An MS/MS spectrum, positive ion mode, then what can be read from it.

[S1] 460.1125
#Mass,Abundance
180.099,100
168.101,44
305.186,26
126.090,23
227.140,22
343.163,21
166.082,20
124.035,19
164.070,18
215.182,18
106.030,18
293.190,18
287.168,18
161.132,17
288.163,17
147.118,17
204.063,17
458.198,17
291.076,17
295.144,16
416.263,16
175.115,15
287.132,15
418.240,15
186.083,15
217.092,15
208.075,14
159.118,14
Low-mass fragments fit 161.132 C12H17+, 159.118 C12H15+. Elutes at 377 s.

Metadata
Listed for the study as a whole: Homo sapiens, Rattus norvegicus
Instrument: maXis
Preparation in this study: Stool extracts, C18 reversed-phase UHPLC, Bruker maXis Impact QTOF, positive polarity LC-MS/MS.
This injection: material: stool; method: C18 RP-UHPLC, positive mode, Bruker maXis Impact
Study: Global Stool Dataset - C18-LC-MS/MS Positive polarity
Tags: Stool
MassIVE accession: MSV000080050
